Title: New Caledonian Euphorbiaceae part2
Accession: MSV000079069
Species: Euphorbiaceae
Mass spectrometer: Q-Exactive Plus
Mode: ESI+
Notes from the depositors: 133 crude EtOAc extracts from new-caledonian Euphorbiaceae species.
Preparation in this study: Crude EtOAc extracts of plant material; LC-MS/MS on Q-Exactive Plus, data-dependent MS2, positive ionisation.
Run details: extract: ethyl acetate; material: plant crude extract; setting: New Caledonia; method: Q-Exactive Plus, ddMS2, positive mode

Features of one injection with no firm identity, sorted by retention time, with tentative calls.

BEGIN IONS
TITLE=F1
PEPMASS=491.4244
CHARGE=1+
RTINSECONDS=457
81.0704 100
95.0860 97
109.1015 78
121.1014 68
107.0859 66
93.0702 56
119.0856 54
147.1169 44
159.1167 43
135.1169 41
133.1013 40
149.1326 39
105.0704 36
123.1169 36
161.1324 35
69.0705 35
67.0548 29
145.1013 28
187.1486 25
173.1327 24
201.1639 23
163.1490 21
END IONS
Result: By mass alone: 173.1327 C13H17+, 161.1324 C12H17+, 159.1167 C12H15+, 149.1326 C11H17+, 147.1169 C11H15+, 145.1013 C11H13+, 123.1169 C9H15+, 119.0856 C9H11+, 109.1015 C8H13+, 107.0859 C8H11+, 105.0704 C8H9+, 95.0860 C7H11+, 93.0702 C7H9+, 81.0704 C6H9+, 67.0548 C5H7+.

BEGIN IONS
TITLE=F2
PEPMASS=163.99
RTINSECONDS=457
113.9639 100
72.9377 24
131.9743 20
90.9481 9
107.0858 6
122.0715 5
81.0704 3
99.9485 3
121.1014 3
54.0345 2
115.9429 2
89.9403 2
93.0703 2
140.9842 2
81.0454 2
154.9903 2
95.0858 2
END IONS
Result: Reads as inorganic or metal-containing ion. Estimated probability 0.80.

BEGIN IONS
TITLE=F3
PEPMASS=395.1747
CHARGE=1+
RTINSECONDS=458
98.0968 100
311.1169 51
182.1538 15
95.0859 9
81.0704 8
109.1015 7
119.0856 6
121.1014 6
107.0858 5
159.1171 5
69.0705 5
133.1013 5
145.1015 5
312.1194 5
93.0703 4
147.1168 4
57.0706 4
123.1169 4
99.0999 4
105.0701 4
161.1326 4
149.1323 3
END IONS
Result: By mass alone: 159.1171 C12H15+, 119.0856 C9H11+, 109.1015 C8H13+, 107.0858 C8H11+, 98.0968 C6H12N+, 95.0859 C7H11+, 81.0704 C6H9+.

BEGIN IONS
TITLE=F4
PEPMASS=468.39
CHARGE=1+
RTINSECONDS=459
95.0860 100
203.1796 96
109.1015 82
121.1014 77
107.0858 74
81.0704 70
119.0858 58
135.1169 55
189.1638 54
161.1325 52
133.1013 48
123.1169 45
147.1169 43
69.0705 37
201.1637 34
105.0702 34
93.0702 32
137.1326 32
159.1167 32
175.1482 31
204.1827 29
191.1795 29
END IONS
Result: Tentative composition C32H51O2+. The selected precursor is its M+1 isotope peak. Estimated probability 0.75.

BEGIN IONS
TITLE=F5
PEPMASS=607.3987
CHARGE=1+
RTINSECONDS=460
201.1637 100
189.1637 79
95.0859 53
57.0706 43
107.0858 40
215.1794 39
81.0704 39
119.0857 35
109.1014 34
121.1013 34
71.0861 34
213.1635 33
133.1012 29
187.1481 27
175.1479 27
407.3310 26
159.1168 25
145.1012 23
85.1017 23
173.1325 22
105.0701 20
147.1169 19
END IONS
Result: By mass alone: 173.1325 C13H17+, 159.1168 C12H15+, 147.1169 C11H15+, 145.1012 C11H13+, 119.0857 C9H11+, 109.1014 C8H13+, 107.0858 C8H11+, 105.0701 C8H9+, 95.0859 C7H11+, 85.1017 C6H13+, 81.0704 C6H9+, 71.0861 C5H11+.

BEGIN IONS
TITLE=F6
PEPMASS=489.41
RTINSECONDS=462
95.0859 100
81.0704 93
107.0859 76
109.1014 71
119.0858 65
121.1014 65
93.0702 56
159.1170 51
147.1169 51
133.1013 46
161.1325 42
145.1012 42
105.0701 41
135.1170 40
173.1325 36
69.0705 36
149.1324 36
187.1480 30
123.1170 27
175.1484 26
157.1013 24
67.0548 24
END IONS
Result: By mass alone: 173.1325 C13H17+, 161.1325 C12H17+, 159.1170 C12H15+, 157.1013 C12H13+, 149.1324 C11H17+, 147.1169 C11H15+, 145.1012 C11H13+, 123.1170 C9H15+, 119.0858 C9H11+, 109.1014 C8H13+, 107.0859 C8H11+, 105.0701 C8H9+, 95.0859 C7H11+, 93.0702 C7H9+, 81.0704 C6H9+, 69.0705 C5H9+, 67.0548 C5H7+.

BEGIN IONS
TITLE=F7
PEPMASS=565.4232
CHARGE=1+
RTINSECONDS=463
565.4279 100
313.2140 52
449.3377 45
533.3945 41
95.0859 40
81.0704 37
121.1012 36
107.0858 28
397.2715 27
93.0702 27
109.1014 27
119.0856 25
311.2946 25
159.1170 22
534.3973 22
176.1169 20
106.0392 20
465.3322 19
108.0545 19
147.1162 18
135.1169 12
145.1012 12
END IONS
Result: By mass alone: 159.1170 C12H15+, 145.1012 C11H13+, 119.0856 C9H11+, 109.1014 C8H13+, 107.0858 C8H11+, 95.0859 C7H11+, 93.0702 C7H9+, 81.0704 C6H9+.

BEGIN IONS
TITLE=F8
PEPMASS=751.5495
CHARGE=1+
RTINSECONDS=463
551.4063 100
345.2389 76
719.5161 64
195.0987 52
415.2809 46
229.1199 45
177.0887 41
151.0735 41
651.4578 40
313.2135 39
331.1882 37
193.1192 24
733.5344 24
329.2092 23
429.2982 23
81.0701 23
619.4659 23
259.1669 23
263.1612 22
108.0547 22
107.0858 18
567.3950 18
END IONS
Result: By mass alone: 107.0858 C8H11+, 81.0701 C6H9+.

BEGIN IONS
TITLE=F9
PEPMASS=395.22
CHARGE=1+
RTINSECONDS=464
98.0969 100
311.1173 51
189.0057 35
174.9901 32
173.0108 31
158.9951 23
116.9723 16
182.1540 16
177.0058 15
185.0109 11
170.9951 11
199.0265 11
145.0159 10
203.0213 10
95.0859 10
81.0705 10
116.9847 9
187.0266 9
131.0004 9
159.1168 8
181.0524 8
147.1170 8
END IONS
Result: By mass alone: 159.1168 C12H15+, 147.1170 C11H15+, 98.0969 C6H12N+, 95.0859 C7H11+, 81.0705 C6H9+.

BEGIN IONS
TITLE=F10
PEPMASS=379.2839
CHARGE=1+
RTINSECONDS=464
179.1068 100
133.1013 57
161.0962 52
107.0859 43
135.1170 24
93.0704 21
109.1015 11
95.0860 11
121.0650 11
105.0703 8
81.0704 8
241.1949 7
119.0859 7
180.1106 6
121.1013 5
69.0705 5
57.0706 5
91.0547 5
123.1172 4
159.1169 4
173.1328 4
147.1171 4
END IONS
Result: By mass alone: 121.0650 C8H9O+, 119.0859 C9H11+, 109.1015 C8H13+, 107.0859 C8H11+, 105.0703 C8H9+, 95.0860 C7H11+, 93.0704 C7H9+, 81.0704 C6H9+.

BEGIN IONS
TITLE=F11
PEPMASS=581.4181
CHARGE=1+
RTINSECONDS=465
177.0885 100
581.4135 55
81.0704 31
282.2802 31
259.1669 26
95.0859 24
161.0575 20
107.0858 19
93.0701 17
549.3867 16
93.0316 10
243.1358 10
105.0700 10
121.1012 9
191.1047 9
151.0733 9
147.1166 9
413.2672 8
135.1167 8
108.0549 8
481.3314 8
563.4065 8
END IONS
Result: By mass alone: 147.1166 C11H15+, 107.0858 C8H11+, 105.0700 C8H9+, 95.0859 C7H11+, 93.0701 C7H9+, 81.0704 C6H9+.

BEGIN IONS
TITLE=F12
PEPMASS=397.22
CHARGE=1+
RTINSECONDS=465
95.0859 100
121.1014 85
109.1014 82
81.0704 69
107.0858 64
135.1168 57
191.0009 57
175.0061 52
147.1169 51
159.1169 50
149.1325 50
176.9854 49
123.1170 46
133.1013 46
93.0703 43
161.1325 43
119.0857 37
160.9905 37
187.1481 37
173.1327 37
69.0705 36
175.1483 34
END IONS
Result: By mass alone: 173.1327 C13H17+, 161.1325 C12H17+, 159.1169 C12H15+, 149.1325 C11H17+, 147.1169 C11H15+, 123.1170 C9H15+, 119.0857 C9H11+, 109.1014 C8H13+, 107.0858 C8H11+, 95.0859 C7H11+, 93.0703 C7H9+, 81.0704 C6H9+, 69.0705 C5H9+.

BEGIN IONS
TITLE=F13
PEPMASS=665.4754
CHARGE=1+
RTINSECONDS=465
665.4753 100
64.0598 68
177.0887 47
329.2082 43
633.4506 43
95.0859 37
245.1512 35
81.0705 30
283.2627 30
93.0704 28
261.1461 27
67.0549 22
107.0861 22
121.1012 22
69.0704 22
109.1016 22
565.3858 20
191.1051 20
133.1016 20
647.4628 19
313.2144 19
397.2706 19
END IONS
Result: By mass alone: 109.1016 C8H13+, 107.0861 C8H11+, 95.0859 C7H11+, 93.0704 C7H9+, 69.0704 C5H9+.

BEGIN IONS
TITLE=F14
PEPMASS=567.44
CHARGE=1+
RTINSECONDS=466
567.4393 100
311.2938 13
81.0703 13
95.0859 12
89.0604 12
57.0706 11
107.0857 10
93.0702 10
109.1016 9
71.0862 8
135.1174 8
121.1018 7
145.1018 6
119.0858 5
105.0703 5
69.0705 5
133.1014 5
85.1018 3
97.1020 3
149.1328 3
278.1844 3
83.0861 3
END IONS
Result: By mass alone: 149.1328 C11H17+, 145.1018 C11H13+, 119.0858 C9H11+, 109.1016 C8H13+, 107.0857 C8H11+, 105.0703 C8H9+, 95.0859 C7H11+, 93.0702 C7H9+, 89.0604 C4H9O2+, 85.1018 C6H13+, 83.0861 C6H11+, 81.0703 C6H9+.

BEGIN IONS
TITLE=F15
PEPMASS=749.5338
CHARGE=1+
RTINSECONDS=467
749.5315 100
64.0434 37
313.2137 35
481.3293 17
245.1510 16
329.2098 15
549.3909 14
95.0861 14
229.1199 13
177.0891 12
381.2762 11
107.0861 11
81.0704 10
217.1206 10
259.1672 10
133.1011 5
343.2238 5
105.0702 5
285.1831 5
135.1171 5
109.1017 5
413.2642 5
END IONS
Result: By mass alone: 109.1017 C8H13+, 107.0861 C8H11+, 105.0702 C8H9+, 95.0861 C7H11+, 81.0704 C6H9+.

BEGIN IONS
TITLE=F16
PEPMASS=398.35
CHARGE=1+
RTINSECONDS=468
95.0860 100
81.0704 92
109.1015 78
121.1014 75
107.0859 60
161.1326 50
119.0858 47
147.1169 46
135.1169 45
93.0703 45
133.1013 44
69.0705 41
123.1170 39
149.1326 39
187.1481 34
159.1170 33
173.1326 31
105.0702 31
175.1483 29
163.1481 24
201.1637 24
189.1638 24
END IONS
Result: By mass alone: 173.1326 C13H17+, 163.1481 C12H19+, 161.1326 C12H17+, 159.1170 C12H15+, 149.1326 C11H17+, 147.1169 C11H15+, 123.1170 C9H15+, 119.0858 C9H11+, 109.1015 C8H13+, 107.0859 C8H11+, 105.0702 C8H9+, 95.0860 C7H11+, 93.0703 C7H9+, 81.0704 C6H9+.

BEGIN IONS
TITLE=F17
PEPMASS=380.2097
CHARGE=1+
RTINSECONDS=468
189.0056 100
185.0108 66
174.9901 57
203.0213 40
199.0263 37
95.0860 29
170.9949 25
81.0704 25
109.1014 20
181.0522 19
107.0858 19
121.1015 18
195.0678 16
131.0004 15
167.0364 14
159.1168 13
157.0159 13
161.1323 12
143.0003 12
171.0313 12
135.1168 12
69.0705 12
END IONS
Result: Reads as metal adduct ion. Estimated probability 0.54.

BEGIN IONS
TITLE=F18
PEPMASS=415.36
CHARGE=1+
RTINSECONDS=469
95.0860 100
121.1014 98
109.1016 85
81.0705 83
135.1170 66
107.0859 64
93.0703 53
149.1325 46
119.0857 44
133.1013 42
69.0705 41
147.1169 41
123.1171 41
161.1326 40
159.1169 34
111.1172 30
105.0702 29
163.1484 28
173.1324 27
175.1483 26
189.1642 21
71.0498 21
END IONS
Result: By mass alone: 173.1324 C13H17+, 163.1484 C12H19+, 161.1326 C12H17+, 159.1169 C12H15+, 149.1325 C11H17+, 147.1169 C11H15+, 123.1171 C9H15+, 119.0857 C9H11+, 111.1172 C8H15+, 109.1016 C8H13+, 107.0859 C8H11+, 105.0702 C8H9+, 95.0860 C7H11+, 93.0703 C7H9+, 81.0705 C6H9+, 71.0498 C4H7O+, 69.0705 C5H9+.

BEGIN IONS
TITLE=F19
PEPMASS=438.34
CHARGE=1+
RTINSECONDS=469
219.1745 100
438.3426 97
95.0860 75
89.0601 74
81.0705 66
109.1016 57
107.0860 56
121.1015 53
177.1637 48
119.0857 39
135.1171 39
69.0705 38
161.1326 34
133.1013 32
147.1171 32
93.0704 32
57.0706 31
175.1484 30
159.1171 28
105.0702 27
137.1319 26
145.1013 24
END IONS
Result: By mass alone: 161.1326 C12H17+, 159.1171 C12H15+, 147.1171 C11H15+, 145.1013 C11H13+, 119.0857 C9H11+, 109.1016 C8H13+, 107.0860 C8H11+, 105.0702 C8H9+, 95.0860 C7H11+, 93.0704 C7H9+, 89.0601 C4H9O2+, 81.0705 C6H9+, 69.0705 C5H9+.

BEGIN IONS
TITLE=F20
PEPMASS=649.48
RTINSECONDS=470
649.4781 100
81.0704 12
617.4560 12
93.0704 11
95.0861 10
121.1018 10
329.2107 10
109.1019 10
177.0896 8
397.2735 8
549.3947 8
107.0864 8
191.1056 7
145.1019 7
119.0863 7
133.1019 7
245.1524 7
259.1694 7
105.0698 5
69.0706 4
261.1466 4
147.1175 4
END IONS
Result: By mass alone: 147.1175 C11H15+, 145.1019 C11H13+, 105.0698 C8H9+, 95.0861 C7H11+, 93.0704 C7H9+, 81.0704 C6H9+.

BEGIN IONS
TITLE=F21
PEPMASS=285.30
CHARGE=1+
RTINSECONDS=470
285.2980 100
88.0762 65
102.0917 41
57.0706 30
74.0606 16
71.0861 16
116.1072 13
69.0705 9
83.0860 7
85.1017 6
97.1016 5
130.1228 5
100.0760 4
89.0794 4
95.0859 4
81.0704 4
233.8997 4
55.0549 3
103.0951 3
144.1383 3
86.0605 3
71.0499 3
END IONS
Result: By mass alone: 85.1017 C6H13+, 83.0860 C6H11+, 81.0704 C6H9+, 74.0606 C3H8NO+, 71.0861 C5H11+, 69.0705 C5H9+.

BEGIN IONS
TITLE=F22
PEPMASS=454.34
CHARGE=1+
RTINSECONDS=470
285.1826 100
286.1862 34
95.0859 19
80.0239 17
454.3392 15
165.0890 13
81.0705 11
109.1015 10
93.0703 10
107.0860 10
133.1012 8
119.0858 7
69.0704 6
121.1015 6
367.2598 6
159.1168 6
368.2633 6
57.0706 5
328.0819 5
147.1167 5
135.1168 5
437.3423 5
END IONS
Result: Tentative composition C30H45O3+. The selected precursor is its M+1 isotope peak.
